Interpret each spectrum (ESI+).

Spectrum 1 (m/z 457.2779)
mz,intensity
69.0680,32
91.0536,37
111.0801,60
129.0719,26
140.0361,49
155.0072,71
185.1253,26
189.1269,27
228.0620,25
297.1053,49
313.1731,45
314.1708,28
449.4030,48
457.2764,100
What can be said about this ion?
Ion formula C22H42NaO8+; adduct and structure open. Another ion of the same compound would help confirm this. Some main peaks are unassigned, so the spectrum may be mixed. Retention time: 3.3 min.

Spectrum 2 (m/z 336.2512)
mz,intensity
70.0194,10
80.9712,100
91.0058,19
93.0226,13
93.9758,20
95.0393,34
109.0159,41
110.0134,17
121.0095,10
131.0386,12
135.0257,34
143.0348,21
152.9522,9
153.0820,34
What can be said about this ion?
Ion formula probably C20H34NO3+. Another ion of the same compound would help confirm this. Some main peaks are unassigned, so the spectrum may be mixed. Retention time: 3.3 min.

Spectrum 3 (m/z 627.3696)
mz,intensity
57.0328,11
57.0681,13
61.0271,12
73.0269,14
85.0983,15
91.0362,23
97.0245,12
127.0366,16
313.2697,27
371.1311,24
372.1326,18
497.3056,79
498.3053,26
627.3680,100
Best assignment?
Small ions: 73.0269 C3H5O2+, 61.0271 C2H5O2+, 57.0328 C3H5O+. Retention time: 3.5 min.

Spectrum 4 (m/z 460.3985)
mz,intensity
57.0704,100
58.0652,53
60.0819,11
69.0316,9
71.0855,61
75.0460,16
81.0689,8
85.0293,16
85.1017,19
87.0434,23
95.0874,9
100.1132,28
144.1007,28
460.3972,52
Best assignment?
Assigned ions: 71.0855 C5H11+, 58.0652 C3H8N+, 57.0704 C4H9+. Tentatively the lipid LDGTS O-16:0 (C26H54NO5, [M]+). (p = 0.57). Retention time: 3.7 min.

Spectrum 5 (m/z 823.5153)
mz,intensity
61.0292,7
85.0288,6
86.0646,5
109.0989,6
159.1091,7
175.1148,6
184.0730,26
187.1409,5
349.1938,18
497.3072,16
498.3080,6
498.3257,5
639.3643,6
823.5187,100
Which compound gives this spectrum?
Small ions: 85.0288 C4H5O2+, 61.0292 C2H5O2+. Retention time: 3.8 min.

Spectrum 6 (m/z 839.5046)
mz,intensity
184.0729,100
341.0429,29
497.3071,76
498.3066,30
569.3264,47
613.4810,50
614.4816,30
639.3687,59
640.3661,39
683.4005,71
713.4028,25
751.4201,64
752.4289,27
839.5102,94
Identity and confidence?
Unknown. Retention time: 3.9 min.

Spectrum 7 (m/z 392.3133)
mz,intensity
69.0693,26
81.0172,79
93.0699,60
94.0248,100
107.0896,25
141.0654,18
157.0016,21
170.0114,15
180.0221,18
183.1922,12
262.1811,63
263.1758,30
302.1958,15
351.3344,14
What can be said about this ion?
Small ions: 93.0699 C7H9+, 69.0693 C5H9+. Retention time: 4.0 min.

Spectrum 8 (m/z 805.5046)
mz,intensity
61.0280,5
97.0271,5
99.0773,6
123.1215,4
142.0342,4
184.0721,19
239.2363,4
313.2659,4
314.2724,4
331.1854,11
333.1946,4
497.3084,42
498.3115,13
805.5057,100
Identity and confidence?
Small ions: 61.0280 C2H5O2+. Retention time: 4.1 min.

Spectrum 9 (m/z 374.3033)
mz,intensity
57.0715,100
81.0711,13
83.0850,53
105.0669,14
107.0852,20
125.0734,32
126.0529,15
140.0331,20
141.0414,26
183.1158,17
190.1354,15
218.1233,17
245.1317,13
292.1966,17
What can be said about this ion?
Ion formula C22H41NNaO2+; adduct and structure open. Another ion of the same compound would help confirm this. Some main peaks are unassigned, so the spectrum may be mixed. Retention time: 4.1 min.

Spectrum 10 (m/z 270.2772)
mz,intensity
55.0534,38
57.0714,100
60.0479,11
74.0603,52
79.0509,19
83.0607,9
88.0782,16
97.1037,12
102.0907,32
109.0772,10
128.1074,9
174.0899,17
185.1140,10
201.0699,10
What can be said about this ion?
Fragment formulas: 74.0603 C3H8NO+, 55.0534 C4H7+. C17H36NO+; most likely C17H35NO as [M+H]+. No structure assigned. Some main peaks are unassigned, so the spectrum may be mixed. Retention time: 4.2 min.

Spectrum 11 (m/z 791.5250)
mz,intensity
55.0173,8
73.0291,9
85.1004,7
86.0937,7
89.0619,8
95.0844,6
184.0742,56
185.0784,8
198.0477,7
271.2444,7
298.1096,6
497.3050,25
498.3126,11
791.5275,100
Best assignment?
Small ions: 85.1004 C6H13+, 73.0291 C3H5O2+, 55.0173 C3H3O+. Retention time: 4.4 min.

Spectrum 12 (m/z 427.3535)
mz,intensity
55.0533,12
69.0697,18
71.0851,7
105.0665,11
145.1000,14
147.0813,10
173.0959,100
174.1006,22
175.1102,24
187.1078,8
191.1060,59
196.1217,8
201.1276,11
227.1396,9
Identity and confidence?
Peaks explained: 191.1060 C12H15O2+, 175.1102 C12H15O+, 173.0959 C12H13O+, 145.1000 C11H13+, 69.0697 C5H9+, 55.0533 C4H7+. C29H47O2+; most likely C29H46O2 as [M+H]+. No structure assigned. Likely class: Steroids and steroid derivatives. (p = 0.88). Retention time: 4.6 min.
Possible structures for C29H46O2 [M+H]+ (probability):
- CCC(CCC(C)C1CCC2C3=C(CCC21C)C1(C)CCC(O)CC1=CC3=O)C(C)C, p=0.30
- not listed, p=0.70

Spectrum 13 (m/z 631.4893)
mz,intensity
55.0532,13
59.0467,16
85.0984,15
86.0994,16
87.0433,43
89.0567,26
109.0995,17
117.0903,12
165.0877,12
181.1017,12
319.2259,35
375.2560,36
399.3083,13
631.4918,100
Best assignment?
Small ions: 87.0433 C4H7O2+, 55.0532 C4H7+. Retention time: 5.0 min.

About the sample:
Species named by the depositors: Marine sponges, algae and tunicates
Study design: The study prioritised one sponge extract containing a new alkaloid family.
Extract: n-BuOH partition of EtOH extract
Method: UPLC-QTOF MS/MS, Agilent 6545
Material: marine sponge n-BuOH extract
Data set: Marine Specimens Lab
MassIVE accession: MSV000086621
